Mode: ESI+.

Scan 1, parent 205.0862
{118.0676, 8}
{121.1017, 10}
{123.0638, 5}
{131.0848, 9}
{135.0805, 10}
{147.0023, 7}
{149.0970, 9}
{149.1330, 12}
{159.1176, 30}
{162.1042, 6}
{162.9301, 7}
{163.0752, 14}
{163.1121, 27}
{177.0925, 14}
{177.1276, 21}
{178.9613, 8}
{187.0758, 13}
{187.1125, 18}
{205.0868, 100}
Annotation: Best ion formula, uncertain: C12H13O3+. A better scan would help confirm this. Elutes at 13.3 min.

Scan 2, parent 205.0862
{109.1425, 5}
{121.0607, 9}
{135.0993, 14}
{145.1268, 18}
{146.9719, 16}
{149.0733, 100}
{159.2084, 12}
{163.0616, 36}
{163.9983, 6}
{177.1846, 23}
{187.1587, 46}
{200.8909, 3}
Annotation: Ion formula C12H13O3+; adduct and structure open. A better scan would help confirm this. Some main peaks are unassigned, so the spectrum may be mixed. Elutes at 13.4 min.

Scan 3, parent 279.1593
{149.0238, 100} = C8H5O3+
{279.1577, 11} = C16H23O4+ precursor
Annotation: Likely formula C16H22O4 ([M+H]+, ion C16H23O4+). Class: Benzene and substituted derivatives. Confidence 0.81. Elutes at 13.4 min.
Candidates for C16H22O4 [M+H]+, with the chance of each: 0.30 Dibutyl phthalate, CCCCOC(=O)c1ccccc1C(=O)OCCCC | 0.07 Octyl hydrogen phthalate, CCCCCCCCOC(=O)c1ccccc1C(=O)O | 0.07 Diisobutyl phthalate, CC(C)COC(=O)c1ccccc1C(=O)OCC(C)C | 0.56 other

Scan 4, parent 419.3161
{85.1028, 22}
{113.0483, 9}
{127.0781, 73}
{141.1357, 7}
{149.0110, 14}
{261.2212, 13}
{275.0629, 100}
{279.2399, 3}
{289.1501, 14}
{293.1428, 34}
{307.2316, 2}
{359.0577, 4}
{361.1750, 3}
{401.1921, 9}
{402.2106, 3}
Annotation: Ion formula C26H43O4+; adduct and structure open. A better scan would help confirm this. Some main peaks are unassigned, so the spectrum may be mixed. Elutes at 13.5 min.

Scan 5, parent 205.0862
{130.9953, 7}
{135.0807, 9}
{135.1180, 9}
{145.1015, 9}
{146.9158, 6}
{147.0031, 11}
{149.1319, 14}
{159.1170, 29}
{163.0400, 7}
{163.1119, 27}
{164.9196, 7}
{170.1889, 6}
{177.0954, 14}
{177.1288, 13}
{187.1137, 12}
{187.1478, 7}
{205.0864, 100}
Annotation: Best ion formula, uncertain: C12H13O3+. A better scan would help confirm this. Elutes at 13.5 min.

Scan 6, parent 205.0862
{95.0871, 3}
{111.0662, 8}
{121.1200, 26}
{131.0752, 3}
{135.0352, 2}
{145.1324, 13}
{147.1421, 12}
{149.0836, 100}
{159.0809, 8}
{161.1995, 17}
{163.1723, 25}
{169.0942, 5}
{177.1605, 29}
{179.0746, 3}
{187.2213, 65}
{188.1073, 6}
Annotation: Best ion formula, uncertain: C12H13O3+. A better scan would help confirm this. Some main peaks are unassigned, so the spectrum may be mixed. Elutes at 13.5 min.

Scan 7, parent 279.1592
{149.0236, 100} = C8H5O3+
{198.2100, 2}
{279.1570, 11} = C16H23O4+ precursor
Annotation: Likely formula C16H22O4 ([M+H]+, ion C16H23O4+). Class: Benzene and substituted derivatives. A better scan would help confirm this. Confidence 0.89. Elutes at 13.6 min.
Candidates for C16H22O4 [M+H]+, with the chance of each: 0.19 Dibutyl phthalate, CCCCOC(=O)c1ccccc1C(=O)OCCCC | 0.05 Diisobutyl phthalate, CC(C)COC(=O)c1ccccc1C(=O)OCC(C)C | 0.05 Octyl hydrogen phthalate, CCCCCCCCOC(=O)c1ccccc1C(=O)O | 0.71 other

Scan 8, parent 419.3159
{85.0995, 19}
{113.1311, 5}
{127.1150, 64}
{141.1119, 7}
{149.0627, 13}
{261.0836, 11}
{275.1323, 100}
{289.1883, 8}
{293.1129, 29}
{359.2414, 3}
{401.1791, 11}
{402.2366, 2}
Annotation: Best ion formula, uncertain: C26H43O4+. A better scan would help confirm this. Some main peaks are unassigned, so the spectrum may be mixed. Elutes at 13.6 min.

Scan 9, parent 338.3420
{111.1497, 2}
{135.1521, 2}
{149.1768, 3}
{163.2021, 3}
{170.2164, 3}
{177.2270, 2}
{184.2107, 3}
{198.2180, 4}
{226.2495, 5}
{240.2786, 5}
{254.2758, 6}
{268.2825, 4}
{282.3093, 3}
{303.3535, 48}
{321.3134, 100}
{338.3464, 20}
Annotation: Ion formula C22H44NO+; adduct and structure open. A better scan would help confirm this. Elutes at 13.7 min.

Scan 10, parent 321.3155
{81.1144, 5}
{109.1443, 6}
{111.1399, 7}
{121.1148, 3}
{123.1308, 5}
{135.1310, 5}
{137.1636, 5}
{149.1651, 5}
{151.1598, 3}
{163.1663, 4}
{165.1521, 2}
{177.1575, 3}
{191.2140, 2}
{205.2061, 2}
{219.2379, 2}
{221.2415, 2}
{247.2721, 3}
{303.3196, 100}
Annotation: Best ion formula, uncertain: C22H41O+. This ion alone may not settle the call. Some main peaks are unassigned, so the spectrum may be mixed. Elutes at 13.7 min.

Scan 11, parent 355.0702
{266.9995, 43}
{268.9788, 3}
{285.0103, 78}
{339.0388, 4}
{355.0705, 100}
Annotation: Reads as siloxane background ion. Confidence 0.95. Elutes at 13.7 min.

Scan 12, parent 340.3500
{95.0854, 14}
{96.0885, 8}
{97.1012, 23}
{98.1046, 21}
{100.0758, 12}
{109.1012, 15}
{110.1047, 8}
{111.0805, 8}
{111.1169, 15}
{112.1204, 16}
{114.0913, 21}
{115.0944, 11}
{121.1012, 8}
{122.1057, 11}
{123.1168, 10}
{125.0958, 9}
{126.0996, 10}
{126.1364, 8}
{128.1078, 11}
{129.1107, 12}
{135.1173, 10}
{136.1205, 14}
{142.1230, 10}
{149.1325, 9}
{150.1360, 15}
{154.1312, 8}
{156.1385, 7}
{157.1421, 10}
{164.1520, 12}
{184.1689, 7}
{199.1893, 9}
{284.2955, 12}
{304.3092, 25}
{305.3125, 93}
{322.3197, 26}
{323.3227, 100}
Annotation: Mass differences fit NH3 to 323.3227, H2O + NH3 to 305.3125. Fragments with one fitting formula: 135.1173 C10H15+, 128.1078 C7H14NO+, 123.1168 C9H15+, 121.1012 C9H13+, 111.1169 C8H15+, 111.0805 C7H11O+, 109.1012 C8H13+, 100.0758 C5H10NO+, 97.1012 C7H13+, 95.0854 C7H11+. Formula: undetermined. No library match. Elutes at 13.7 min.

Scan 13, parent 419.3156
{95.0856, 3}
{97.1012, 2}
{109.1014, 3}
{110.0601, 6}
{123.1173, 2}
{149.0236, 100} = C8H5O3+
{152.0708, 66}
{153.0747, 4}
Annotation: Best ion formula, uncertain: C26H43O4+. Confidence 0.57. Elutes at 13.8 min.

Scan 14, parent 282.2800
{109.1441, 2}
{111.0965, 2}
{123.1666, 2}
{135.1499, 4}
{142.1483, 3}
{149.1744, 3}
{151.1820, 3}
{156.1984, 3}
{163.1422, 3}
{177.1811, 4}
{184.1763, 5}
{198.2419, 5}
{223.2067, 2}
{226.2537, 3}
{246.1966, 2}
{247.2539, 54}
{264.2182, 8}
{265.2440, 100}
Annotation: Ion formula C18H36NO+; adduct and structure open. A better scan would help confirm this. Some main peaks are unassigned, so the spectrum may be mixed. Elutes at 13.8 min.

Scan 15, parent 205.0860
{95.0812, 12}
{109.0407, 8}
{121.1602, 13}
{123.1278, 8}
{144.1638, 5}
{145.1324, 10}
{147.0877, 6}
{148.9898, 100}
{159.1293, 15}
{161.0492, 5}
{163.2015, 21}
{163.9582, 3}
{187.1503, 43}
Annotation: Ion formula C12H13O3+; adduct and structure open. A better scan would help confirm this. Some main peaks are unassigned, so the spectrum may be mixed. Elutes at 13.9 min.

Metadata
Acquired on: LTQ Velos ETD
Study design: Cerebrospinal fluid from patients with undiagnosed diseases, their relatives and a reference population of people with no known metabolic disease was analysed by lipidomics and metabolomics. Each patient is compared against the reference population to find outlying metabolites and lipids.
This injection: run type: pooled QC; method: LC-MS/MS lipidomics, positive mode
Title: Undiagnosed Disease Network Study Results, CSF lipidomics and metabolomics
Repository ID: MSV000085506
